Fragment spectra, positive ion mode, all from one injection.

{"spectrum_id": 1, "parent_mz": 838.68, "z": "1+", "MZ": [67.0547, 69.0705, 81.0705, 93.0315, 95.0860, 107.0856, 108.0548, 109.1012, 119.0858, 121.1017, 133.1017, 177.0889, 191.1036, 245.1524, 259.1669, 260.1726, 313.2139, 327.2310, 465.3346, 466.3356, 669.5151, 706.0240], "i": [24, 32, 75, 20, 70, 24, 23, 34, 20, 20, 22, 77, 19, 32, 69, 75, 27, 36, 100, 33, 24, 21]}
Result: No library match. No confident formula. Small ions: 119.0858 C9H11+, 109.1012 C8H13+, 107.0856 C8H11+, 95.0860 C7H11+, 67.0547 C5H7+. RT = 640 s

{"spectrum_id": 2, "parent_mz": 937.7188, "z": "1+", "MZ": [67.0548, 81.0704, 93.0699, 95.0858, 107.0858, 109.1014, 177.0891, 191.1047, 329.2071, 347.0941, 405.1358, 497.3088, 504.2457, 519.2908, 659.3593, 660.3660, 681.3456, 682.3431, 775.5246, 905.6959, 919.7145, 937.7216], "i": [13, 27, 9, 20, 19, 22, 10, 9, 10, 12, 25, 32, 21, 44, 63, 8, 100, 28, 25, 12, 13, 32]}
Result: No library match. No confident formula. Small ions: 109.1014 C8H13+, 107.0858 C8H11+, 95.0858 C7H11+, 93.0699 C7H9+, 81.0704 C6H9+. RT = 640 s

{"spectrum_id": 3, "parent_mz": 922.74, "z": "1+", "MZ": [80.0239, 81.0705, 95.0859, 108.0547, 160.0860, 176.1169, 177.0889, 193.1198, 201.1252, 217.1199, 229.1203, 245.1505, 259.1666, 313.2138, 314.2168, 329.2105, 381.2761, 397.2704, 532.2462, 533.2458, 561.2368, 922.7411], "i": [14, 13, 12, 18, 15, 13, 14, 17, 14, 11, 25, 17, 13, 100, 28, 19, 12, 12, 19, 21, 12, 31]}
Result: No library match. No confident formula. Small ions: 95.0859 C7H11+. RT = 641 s

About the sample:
Sample origin: Euphorbiaceae
Acquired on: Q-Exactive Plus
Preparation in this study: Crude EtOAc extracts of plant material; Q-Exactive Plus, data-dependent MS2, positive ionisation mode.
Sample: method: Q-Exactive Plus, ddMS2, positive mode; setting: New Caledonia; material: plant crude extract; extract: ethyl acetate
Dataset: New Caledonian Euphorbiaceae part1
Tags: euphorbiaceae, new-caledonia
MassIVE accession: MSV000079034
